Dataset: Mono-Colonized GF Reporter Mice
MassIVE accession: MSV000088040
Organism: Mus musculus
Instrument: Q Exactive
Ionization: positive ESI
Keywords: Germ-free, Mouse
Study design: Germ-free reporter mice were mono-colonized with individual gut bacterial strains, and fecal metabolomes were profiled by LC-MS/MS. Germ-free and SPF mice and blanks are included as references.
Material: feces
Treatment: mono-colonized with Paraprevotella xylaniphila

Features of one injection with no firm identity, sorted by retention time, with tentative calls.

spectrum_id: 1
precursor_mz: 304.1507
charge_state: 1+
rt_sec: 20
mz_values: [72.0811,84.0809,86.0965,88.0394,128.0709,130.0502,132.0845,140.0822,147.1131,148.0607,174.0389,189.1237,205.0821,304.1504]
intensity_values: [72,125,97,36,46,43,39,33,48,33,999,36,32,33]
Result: Likely formula C12H21N3O6 ([M+H]+, ion C12H22N3O6+).

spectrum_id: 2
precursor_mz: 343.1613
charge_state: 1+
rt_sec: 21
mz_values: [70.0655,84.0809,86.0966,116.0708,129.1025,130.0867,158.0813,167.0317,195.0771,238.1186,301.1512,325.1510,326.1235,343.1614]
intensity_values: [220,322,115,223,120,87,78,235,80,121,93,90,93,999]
annotation: ["C4H8N+","C5H10N+","C5H12N+","C5H10NO2+","C6H13N2O+","C6H12NO2+","C7H12NO3+",null,"C9H11N2O3+","C11H16N3O3+","C12H21N4O5+ (C2H2O lost)","C14H21N4O5+ (H2O lost)",null,"C14H23N4O6+ precursor"]
Result: Best ion formula, uncertain: C14H23N4O6+. Estimated probability 0.68.

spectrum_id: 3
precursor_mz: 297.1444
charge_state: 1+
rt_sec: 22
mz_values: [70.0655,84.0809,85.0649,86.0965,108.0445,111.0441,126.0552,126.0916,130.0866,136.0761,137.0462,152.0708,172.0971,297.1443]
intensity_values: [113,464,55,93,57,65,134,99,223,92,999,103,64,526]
annotation: ["C4H8N+","C5H10N+","C5H9O+","C5H12N+","C6H6NO+","C6H7O2+","C6H8NO2+","C7H12NO+","C6H12NO2+","C8H10NO+",null,"C8H10NO2+","C8H14NO3+","C14H21N2O5+ precursor"]
Result: Best ion formula, uncertain: C14H21N2O5+. This ion alone may not settle the call. Estimated probability 0.66.

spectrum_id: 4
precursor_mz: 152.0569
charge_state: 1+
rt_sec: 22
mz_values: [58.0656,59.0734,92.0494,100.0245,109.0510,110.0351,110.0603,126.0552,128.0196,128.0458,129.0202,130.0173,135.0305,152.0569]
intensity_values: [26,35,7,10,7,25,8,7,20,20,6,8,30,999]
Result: Composition C5H6N5O+; not identified further.

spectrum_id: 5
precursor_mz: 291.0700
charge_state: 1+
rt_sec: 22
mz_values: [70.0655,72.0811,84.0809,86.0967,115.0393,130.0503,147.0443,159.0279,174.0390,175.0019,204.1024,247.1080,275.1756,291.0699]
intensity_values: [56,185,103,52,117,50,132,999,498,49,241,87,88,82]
annotation: ["C4H8N+","C4H10N+","C5H10N+",null,"C5H7O3+","C5H8NO3+",null,"C5H4N4NaO+","C4H6N4O4+•",null,null,null,null,"C10H12N4NaO5+ precursor"]
Result: Tentatively Inosine, O=c1nc[nH]c2c1ncn2C1OC(CO)C(O)C1O or a related isomer (C10H12N4O5, [M+Na]+). Estimated probability 0.69.
Structure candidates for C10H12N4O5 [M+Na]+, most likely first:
Inosine, O=c1nc[nH]c2c1ncn2C1OC(CO)C(O)C1O (0.35)
not listed (0.65)

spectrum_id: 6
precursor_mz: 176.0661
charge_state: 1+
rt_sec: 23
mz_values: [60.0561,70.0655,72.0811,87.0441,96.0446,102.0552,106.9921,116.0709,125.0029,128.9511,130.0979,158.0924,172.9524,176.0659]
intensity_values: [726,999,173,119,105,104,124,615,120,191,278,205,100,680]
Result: Low-mass fragments fit 102.0552 C4H8NO2+. No confident formula. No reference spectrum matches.

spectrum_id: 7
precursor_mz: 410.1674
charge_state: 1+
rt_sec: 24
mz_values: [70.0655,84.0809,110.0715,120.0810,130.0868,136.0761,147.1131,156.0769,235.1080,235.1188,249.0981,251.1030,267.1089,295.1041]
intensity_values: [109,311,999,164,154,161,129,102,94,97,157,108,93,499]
annotation: ["C4H8N+","C5H10N+","C5H8N3+","C8H10N+","C6H12NO2+","C8H10NO+","C6H15N2O2+","C6H10N3O2+","C12H15N2O3+",null,null,"C12H15N2O4+","C11H15N4O4+","C12H15N4O5+"]
Result: Likely formula C17H23N5O7 ([M+H]+, ion C17H24N5O7+). Class: Polypeptides. A better scan would help confirm this. Estimated probability 0.89.
Structure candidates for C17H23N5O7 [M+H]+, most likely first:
CC(=O)NC(CC(=O)O)C(=O)NC(Cc1cnc[nH]1)C(=O)N1CCCC1C(=O)O (in silico) (0.18)
not listed (0.82)

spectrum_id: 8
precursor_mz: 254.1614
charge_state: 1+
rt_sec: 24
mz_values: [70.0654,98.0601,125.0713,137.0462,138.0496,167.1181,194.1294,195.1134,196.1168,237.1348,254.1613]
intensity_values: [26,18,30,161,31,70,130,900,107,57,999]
annotation: [null,null,null,"C5H5N4O+",null,"C9H15N2O+ (C2H5N3O lost)","C10H16N3O+ (CH4N2O lost)","C10H15N2O2+ (CH5N3 lost)",null,"C11H17N4O2+ (NH3 lost)","C11H20N5O2+ precursor"]
Result: Tentatively Verpacamide A, NC(N)=NCCCC1NC(=O)C2CCCN2C1=O or a related isomer (C11H19N5O2, [M+H]+). Class: Carboxylic acids and derivatives. Estimated probability 0.51.
Structure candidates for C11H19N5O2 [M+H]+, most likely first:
Verpacamide A, NC(N)=NCCCC1NC(=O)C2CCCN2C1=O (0.51)
not listed (0.49)

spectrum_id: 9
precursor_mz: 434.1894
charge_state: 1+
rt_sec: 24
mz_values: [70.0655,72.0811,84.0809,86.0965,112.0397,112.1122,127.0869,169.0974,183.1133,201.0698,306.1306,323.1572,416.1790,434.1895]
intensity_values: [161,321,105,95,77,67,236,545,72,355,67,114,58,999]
annotation: ["C4H8N+","C4H10N+","C5H10N+","C5H12N+","C5H6NO2+","C7H14N+","C6H11N2O+","C8H13N2O2+","C9H15N2O2+",null,"C12H24N3O2S2+","C12H27N4O2S2+","C17H30N5O3S2+ (H2O lost)","C17H32N5O4S2+ precursor"]
Result: Likely formula C17H31N5O4S2 ([M+H]+, ion C17H32N5O4S2+). Class: Carboxylic acids and derivatives. Estimated probability 0.84.

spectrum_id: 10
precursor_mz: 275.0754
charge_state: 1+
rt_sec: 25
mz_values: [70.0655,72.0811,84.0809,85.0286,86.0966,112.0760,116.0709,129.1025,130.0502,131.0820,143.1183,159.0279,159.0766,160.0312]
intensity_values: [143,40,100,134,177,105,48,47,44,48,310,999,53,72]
annotation: ["C4H8N+","C4H10N+","C5H10N+","C4H5O2+",null,"C6H10NO+","C5H10NO2+",null,"C5H8NO3+",null,null,"C5H4N4NaO+","C6H11N2O3+",null]
Result: Likely Deoxyinosine, O=c1[nH]cnc2c1ncn2C1CC(O)C(CO)O1 (C10H12N4O4, [M+Na]+). Class: Purine nucleosides. Estimated probability 0.73.
Structure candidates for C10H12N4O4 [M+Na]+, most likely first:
Deoxyinosine, O=c1[nH]cnc2c1ncn2C1CC(O)C(CO)O1 (0.73)
not listed (0.27)

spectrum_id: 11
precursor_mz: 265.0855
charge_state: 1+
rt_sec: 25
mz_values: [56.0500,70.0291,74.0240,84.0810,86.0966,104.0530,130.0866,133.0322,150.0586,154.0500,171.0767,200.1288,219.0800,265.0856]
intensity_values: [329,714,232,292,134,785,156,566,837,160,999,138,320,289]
annotation: ["C3H6N+","C3H4NO+","C2H4NO2+","C5H10N+","C5H12N+","C4H10NS+","C6H12NO2+","C5H9O2S+ (piece *C(CCSC)C(=O)O)","C5H12NO2S+ (piece *NC(CCSC)C(=O)O)","C7H8NO3+","C7H11N2O3+ (C2H6O2S lost)",null,"C8H15N2O3S+ (CH2O2 lost)","C9H17N2O5S+ precursor"]
Result: Likely CSCCC(NC(=O)CC(N)C(=O)O)C(=O)O (C9H16N2O5S, [M+H]+). Estimated probability 0.79.
Structure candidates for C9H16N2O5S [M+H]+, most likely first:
CSCCC(NC(=O)CC(N)C(=O)O)C(=O)O (0.79)
not listed (0.21)

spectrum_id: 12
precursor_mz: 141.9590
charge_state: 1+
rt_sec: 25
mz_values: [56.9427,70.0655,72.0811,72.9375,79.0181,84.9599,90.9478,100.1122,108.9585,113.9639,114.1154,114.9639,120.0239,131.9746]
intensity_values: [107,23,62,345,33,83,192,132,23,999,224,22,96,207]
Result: Likely inorganic or metal-containing ion. Estimated probability 0.80.

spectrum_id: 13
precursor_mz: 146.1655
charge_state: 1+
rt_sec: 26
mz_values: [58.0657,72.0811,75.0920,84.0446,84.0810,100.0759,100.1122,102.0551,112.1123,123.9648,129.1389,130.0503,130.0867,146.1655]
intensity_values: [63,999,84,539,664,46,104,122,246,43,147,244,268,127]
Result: [M+H]+ of C7H19N3: spermidine, NCCCCNCCCN. Much of the strong signal is not assigned to this ion.

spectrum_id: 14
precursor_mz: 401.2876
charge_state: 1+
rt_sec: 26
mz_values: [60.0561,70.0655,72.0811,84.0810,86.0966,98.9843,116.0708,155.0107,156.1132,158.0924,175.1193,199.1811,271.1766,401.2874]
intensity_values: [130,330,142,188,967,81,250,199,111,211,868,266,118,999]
annotation: [null,"C4H8N+","C4H10N+","C5H10N+","C5H12N+",null,"C5H10NO2+",null,"C7H14N3O+","C6H12N3O2+","C6H15N4O2+","C11H23N2O+","C12H23N4O3+","C18H37N6O4+ precursor"]
Result: Tentatively Ile-Arg-Leu, CCC(C)C(N)C(=O)NC(CCCN=C(N)N)C(=O)NC(CC(C)C)C(=O)O or a related isomer (C18H36N6O4, [M+H]+). Class: Polypeptides. Estimated probability 0.52.

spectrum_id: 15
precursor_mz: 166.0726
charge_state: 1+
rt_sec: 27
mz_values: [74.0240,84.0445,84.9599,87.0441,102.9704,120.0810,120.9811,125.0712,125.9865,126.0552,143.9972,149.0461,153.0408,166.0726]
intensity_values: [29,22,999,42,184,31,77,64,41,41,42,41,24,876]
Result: Best ion formula, uncertain: C6H8N5O+. This spectrum alone may not be enough to confirm it. Much of the strong signal is not assigned to this ion.

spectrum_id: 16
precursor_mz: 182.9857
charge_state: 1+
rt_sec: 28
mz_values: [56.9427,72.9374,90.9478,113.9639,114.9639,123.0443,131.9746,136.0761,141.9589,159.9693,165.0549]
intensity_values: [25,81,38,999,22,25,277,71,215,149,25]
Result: Likely inorganic or metal-containing ion. Estimated probability 0.80.

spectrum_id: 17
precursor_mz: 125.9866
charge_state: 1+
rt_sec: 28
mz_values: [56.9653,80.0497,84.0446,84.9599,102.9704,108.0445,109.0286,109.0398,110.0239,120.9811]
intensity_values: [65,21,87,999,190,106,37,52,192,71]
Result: Reads as calcium adduct ion (CaC3H4NO2+). Estimated probability 0.65.

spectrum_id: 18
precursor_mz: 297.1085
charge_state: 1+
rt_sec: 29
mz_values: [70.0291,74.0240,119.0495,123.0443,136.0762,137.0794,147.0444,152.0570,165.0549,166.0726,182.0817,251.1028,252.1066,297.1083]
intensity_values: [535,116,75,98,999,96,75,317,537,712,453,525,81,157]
annotation: ["C3H4NO+","C2H4NO2+","C8H7O+","C7H7O2+","C8H10NO+",null,"C9H7O2+",null,"C9H9O3+",null,"C9H12NO3+","C12H15N2O4+ (CH2O2 lost)",null,"C13H17N2O6+ precursor"]
Result: [M+H]+ of C13H16N2O6; best candidate, uncertain: NC(CC(=O)NC(Cc1ccc(O)cc1)C(=O)O)C(=O)O. Estimated probability 0.62.
Structure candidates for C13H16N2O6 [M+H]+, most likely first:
NC(CC(=O)NC(Cc1ccc(O)cc1)C(=O)O)C(=O)O (0.62)
Aspartyltyrosine, NC(CC(=O)O)C(=O)NC(Cc1ccc(O)cc1)C(=O)O (0.09)
not listed (0.29)

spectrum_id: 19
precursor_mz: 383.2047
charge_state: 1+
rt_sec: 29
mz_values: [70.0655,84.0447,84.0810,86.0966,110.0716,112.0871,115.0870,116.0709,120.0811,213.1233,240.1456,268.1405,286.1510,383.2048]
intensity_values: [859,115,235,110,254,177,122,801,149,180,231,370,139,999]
annotation: ["C4H8N+","C4H6NO+","C5H10N+","C5H12N+","C5H8N3+","C5H10N3+","C5H11N2O+","C5H10NO2+","C8H10N+","C10H17N2O3+","C10H18N5O2+","C11H18N5O3+","C11H20N5O4+ (C5H7NO lost)","C16H27N6O5+ precursor"]
Result: Likely formula C16H26N6O5 ([M+H]+, ion C16H27N6O5+). Estimated probability 0.80.
Structure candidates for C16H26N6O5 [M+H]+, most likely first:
N=C(N)NCCCC(NC(=O)C1CCC(=O)N1)C(=O)N1CCCC1C(=O)O (in silico) (0.15)
not listed (0.85)

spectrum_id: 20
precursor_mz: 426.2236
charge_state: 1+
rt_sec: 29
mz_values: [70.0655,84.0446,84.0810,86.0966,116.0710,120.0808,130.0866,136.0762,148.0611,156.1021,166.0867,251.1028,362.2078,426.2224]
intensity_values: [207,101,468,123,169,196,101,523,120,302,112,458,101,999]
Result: Mass differences fit CH2O2 + H2O to 362.2078. Low-mass fragments fit 156.1021 C8H14NO2+, 136.0762 C8H10NO+, 130.0866 C6H12NO2+, 120.0808 C8H10N+, 116.0710 C5H10NO2+, 86.0966 C5H12N+, 84.0810 C5H10N+, 84.0446 C4H6NO+, 70.0655 C4H8N+. Tentative formulas, best first: C20H32N3O7+, score 0.47. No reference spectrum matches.

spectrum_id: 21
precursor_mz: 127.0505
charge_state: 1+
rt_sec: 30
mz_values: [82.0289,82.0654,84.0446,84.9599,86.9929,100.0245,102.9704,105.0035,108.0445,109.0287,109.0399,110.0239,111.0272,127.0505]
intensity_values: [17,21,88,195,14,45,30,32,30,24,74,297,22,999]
annotation: ["C4H4NO+ (CH3NO lost)",null,"C4H6NO+ (HNCO lost)",null,null,null,null,null,null,null,"C5H5N2O+ (H2O lost)","C5H4NO2+ (NH3 lost)",null,"C5H7N2O2+ precursor"]
Result: Likely Thymine, Cc1cnc(O)nc1O (C5H6N2O2, [M+H]+). Class: Diazines. Estimated probability 0.88.
Structure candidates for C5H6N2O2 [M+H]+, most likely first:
Thymine, Cc1cnc(O)nc1O (0.88)
not listed (0.12)

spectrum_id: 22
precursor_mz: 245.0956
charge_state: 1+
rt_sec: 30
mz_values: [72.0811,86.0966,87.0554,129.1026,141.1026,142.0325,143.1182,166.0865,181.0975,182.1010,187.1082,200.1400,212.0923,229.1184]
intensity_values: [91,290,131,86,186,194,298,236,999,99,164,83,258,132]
annotation: ["C4H10N+","C5H12N+","C3H7N2O+","C6H13N2O+","C7H13N2O+","C6H8NOS+","C7H15N2O+","C9H12NO2+ (CH5NOS lost)","C9H13N2O2+ (CH4OS lost)",null,"C8H15N2O3+ (C2H2S lost)",null,null,null]
Result: Tentatively Cyclo(L-Pro-OMet), C[S+]([O-])CCC1NC(=O)C2CCCN2C1=O or a related isomer (C10H16N2O3S, [M+H]+). Estimated probability 0.58.
Structure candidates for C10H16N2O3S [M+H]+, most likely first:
Cyclo(L-Pro-OMet), C[S+]([O-])CCC1NC(=O)C2CCCN2C1=O (0.58)
not listed (0.42)

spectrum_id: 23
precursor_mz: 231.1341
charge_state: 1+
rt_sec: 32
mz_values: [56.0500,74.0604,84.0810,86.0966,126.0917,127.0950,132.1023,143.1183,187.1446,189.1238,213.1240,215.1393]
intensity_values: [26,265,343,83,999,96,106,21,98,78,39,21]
annotation: [null,"C3H8NO+","C5H10N+","C5H12N+","C7H12NO+",null,"C6H14NO2+ (C4H5NO2 lost)",null,"C9H19N2O2+ (CO2 lost)","C8H17N2O3+ (C2H2O lost)",null,null]
Result: Likely N,N'-Diacetyl-lysine, CC(=O)NCCCCC(NC(C)=O)C(=O)O (C10H18N2O4, [M+H]+). Class: Carboxylic acids and derivatives. Estimated probability 0.75.
Structure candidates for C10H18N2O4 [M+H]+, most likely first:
N,N'-Diacetyl-lysine, CC(=O)NCCCCC(NC(C)=O)C(=O)O (0.75)
not listed (0.25)

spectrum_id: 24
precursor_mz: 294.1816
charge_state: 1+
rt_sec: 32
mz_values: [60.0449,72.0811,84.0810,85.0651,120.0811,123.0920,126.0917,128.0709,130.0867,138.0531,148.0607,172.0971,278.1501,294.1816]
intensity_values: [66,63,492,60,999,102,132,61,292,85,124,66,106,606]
annotation: ["C2H6NO+","C4H10N+","C5H10N+","C5H9O+","C8H10N+","C7H11N2+","C7H12NO+","C6H10NO2+","C6H12NO2+",null,null,"C8H14NO3+","C14H20N3O3+ (CH4 lost)","C15H24N3O3+ precursor"]
Result: Best ion formula, uncertain: C15H24N3O3+. Class: Carboxylic acids and derivatives. Estimated probability 0.66.
Structure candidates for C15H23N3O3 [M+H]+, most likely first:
phenylalanyllysine, NCCCCC(NC(=O)C(N)Cc1ccccc1)C(=O)O (0.41)
not listed (0.59)

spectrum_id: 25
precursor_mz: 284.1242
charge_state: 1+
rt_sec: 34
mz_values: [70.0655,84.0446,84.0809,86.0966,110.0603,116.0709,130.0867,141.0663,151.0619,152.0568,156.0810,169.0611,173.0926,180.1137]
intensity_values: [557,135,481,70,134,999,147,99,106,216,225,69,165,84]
annotation: ["C4H8N+","C4H6NO+","C5H10N+","C5H12N+","C6H8NO+","C5H10NO2+","C6H12NO2+","C6H9N2O2+",null,null,"C11H10N+","C7H9N2O3+","C7H13N2O3+","C9H14N3O+"]
Result: Tentatively O=C1CCC(C(=O)NCC(=O)N2CCCC2C(=O)O)N1 or a related isomer (C12H17N3O5, [M+H]+). Estimated probability 0.60.
Structure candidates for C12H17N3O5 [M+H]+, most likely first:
O=C1CCC(C(=O)NCC(=O)N2CCCC2C(=O)O)N1 (0.60)
Cyclopetide 2, O=C(O)CCC1N=C(O)C2CCCN2C(=O)CN=C1O (0.05)
not listed (0.35)

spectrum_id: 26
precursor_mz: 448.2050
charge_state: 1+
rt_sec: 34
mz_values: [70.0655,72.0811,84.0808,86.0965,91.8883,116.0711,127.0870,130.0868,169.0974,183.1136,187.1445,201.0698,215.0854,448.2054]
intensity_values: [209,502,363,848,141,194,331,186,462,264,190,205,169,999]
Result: Low-mass fragments fit 169.0974 C8H13N2O2+, 130.0868 C6H12NO2+, 127.0870 C6H11N2O+, 116.0711 C5H10NO2+, 86.0965 C5H12N+, 84.0808 C5H10N+, 72.0811 C4H10N+, 70.0655 C4H8N+. Tentative formulas, best first: C17H30N5O9+, score 0.08. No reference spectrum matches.

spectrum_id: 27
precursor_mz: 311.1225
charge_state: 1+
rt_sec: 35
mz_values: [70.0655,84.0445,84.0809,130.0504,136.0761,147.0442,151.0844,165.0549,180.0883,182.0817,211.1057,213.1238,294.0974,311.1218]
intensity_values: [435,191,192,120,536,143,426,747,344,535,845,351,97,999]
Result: Low-mass fragments fit 136.0761 C8H10NO+, 130.0504 C5H8NO3+, 84.0809 C5H10N+, 84.0445 C4H6NO+, 70.0655 C4H8N+. No confident formula. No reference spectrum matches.

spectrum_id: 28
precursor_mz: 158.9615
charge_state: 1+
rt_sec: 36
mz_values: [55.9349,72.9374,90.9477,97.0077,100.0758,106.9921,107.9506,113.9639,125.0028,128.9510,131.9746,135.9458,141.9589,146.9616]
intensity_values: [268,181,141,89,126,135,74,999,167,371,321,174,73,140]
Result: Likely inorganic or metal-containing ion. Estimated probability 0.80.

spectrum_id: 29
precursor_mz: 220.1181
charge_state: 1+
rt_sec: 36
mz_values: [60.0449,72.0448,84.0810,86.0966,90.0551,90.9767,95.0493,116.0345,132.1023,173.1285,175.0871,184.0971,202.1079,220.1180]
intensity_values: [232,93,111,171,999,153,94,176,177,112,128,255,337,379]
annotation: ["C2H6NO+","C3H6NO+","C5H10N+","C5H12N+","C3H8NO2+",null,"C6H7O+","C4H6NO3+ (piece *C(=O)NCCC(=O)O)","C6H14NO2+ (C3H4O3 lost)",null,null,"C9H14NO3+ (2 H2O lost)","C9H16NO4+ (H2O lost)","C9H18NO5+ precursor"]
Result: Likely pantothenic acid, CC(C)(CO)C(O)C(=O)NCCC(=O)O (C9H17NO5, [M+H]+). Estimated probability 0.80.
Structure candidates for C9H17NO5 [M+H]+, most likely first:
pantothenic acid, CC(C)(CO)C(O)C(=O)NCCC(=O)O (0.80)
CC(C)(CO)C(O)C(=O)OCCC(N)=O (0.03)
not listed (0.17)
